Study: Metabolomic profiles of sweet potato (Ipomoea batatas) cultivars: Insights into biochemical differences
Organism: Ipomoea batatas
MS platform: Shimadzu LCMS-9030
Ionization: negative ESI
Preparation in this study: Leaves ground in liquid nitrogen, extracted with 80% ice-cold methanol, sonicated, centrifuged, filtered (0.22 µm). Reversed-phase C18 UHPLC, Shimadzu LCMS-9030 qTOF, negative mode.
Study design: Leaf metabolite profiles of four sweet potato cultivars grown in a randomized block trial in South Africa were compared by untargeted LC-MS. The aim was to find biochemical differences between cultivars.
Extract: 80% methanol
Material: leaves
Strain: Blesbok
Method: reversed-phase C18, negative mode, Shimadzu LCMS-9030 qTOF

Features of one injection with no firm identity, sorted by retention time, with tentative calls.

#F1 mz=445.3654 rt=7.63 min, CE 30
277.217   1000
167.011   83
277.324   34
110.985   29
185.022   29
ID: Ranked ion formulas (unconfirmed): C24H49N2O5- (6% of fragment height). The spectrum may be mixed.

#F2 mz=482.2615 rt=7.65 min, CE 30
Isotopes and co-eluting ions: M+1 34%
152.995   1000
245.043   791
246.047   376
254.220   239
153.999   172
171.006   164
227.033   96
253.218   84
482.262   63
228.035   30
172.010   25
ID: Probably LPG 16:1, C22H43O9P, as [M-H]-. The selected precursor is its M+1 isotope peak.

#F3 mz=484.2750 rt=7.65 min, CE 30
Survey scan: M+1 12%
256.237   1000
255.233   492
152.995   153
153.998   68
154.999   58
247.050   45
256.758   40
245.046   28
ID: Ion formula C22H44O9P-; adduct and structure open. The selected precursor is its M+1 isotope peak.

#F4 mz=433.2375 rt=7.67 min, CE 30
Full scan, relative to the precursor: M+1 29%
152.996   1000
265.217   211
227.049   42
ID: Probably LPA 18:2, C21H39O7P, as [M-H]-.
Peak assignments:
  152.996 C3H6O5P-
  265.217 C17H29O2- loss of C4H9O5P

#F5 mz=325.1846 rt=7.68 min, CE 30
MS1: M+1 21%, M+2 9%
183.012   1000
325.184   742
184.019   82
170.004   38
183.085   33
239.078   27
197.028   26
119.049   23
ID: [M-H]- of C18H30O3S; a weak lead is 4-dodecan-6-ylbenzenesulfonic acid, CCCCCCC(CCCCC)c1ccc(S(=O)(=O)O)cc1 or something close to it. Likely class: Benzene and substituted derivatives.
Peak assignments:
  183.012 C8H7O3S- loss of C10H22
  325.184 C18H29O3S- (precursor)
Ranked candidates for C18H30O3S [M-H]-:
  4-dodecan-3-ylbenzenesulfonic acid, CCCCCCCCCC(CC)c1ccc(S(=O)(=O)O)cc1 (0.30)
  4-dodecan-2-ylbenzenesulfonic acid, CCCCCCCCCCC(C)c1ccc(S(=O)(=O)O)cc1 (0.09)
  4-dodecan-6-ylbenzenesulfonic acid, CCCCCCC(CCCCC)c1ccc(S(=O)(=O)O)cc1 (0.03)
  4-(4,6,8-trimethylnonan-3-yl)benzenesulfonic acid, CCC(c1ccc(S(=O)(=O)O)cc1)C(C)CC(C)CC(C)C (0.03)
  something else (0.55)

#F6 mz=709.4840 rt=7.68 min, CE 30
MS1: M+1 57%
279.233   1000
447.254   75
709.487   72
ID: Likely formula C40H71O8P ([M-H]-, ion C40H70O8P-). Likely class: Glycerophospholipids.
Peak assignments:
  279.233 C18H31O2-
  709.487 C40H70O8P- (precursor)
Ranked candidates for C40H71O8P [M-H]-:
  CCC=CCC=CCC=CCCCCCCCC(=O)OC(COC(=O)CCCCCCCC=CCCCCCCCC)COP(=O)(O)OC (0.25)
  CCC=CCC=CCC=CCCCCCCCCCC(=O)OC(COC(=O)CCCCCCCC=CCCCCCC)COP(=O)(O)OC (0.07)
  CCCCC=CCC=CCCCCCCCC(=O)OCC(COP(=O)(O)OCC)OC(=O)CCCCCCCC=CCC=CCCCCC (0.06)
  CCCC=CCC=CCCCCCCCC(=O)OCC(COP(=O)(O)OCCC)OC(=O)CCCCCCCC=CCC=CCCCCC (0.04)
  something else (0.58)

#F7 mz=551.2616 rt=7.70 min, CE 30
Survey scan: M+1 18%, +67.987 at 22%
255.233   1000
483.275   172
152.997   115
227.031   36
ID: Probably LPG 16:0, C22H45O9P, as [M-H+HCOONa]-. This ion alone may not settle the call.
Peak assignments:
  255.233 C16H31O2-

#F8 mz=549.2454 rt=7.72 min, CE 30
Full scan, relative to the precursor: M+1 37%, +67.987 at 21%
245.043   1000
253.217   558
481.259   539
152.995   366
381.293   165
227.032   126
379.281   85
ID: Probably LPA 18:1, C21H41O7P, as [M+CF3COO]-. This ion alone may not settle the call.
Peak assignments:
  253.217 C16H29O2-
  379.281 C21H38F3O2- loss of C2H3O7P

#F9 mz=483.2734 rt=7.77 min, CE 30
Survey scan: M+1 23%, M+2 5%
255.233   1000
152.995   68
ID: Probably LPG 16:0, C22H45O9P, as [M-H]-.
Peak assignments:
  152.995 C3H6O5P-
  255.233 C16H31O2-

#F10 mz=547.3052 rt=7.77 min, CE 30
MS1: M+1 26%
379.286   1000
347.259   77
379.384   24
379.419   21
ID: Ranked ion formulas (unconfirmed): C27H48O9P- (77% of fragment height). Top candidate: [M-H]- of C27H49O9P. If C27H48O9P-: fragment formulas: 379.286 C23H39O4-, 347.259 C22H35O3-.

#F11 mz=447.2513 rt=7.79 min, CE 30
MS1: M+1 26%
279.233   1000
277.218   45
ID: [M-H]- of C22H41O7P; a weak lead is CCCCCC=CCC=CCCCCCCCC(=O)OCC(O)COP(=O)(O)OC or something close to it. Likely class: Glycerophospholipids.
Peak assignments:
  277.218 C18H29O2- loss of C4H11O5P
  279.233 C18H31O2- loss of C4H9O5P
Ranked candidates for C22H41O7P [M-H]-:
  CCCCCC=CCC=CCCCCCCCC(=O)OCC(O)COP(=O)(O)OC (0.56)
  CCCCCC=CCC=CCCCCCCCC(=O)OC(CO)COP(=O)(O)OC (in silico) (0.06)
  something else (0.38)

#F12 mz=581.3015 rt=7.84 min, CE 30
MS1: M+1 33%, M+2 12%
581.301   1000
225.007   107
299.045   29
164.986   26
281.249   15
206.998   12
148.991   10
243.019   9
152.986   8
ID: Tentatively the lipid SQMG 18:1 (C27H50O11S, [M-H]-).
Peak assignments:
  148.991 C4H5O4S-
  152.986 C3H5O5S-
  164.986 C4H5O5S-
  206.998 C6H7O6S-
  225.007 C6H9O7S-
  243.019 C6H11O8S-
  281.249 C18H33O2-
  299.045 C9H15O9S-
  581.301 C27H49O11S- (precursor)

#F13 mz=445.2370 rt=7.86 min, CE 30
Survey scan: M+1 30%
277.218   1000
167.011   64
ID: Likely formula C22H39O7P ([M-H]-, ion C22H38O7P-). Likely class: Glycerophospholipids.
Peak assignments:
  167.011 C4H8O5P-
  277.218 C18H29O2- loss of C4H9O5P
Ranked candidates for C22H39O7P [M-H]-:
  CCC=CCC=CCC=CCCCCCCCC(=O)OCC(O)COP(=O)(O)OC (in silico) (0.13)
  CCC=CCC=CCC=CCCCCCCCC(=O)OC(CO)COP(=O)(O)OC (in silico) (0.04)
  something else (0.83)

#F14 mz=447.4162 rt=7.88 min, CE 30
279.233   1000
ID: Likely multiply charged ion. This ion alone may not settle the call. The spectrum may be mixed.

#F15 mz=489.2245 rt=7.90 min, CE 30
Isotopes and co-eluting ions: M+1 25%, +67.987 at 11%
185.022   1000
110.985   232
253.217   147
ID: Likely formula C20H39O7P ([M-H+HCOONa]-, ion C21H39NaO9P-). This ion alone may not settle the call.
Peak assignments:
  253.217 C16H29O2-
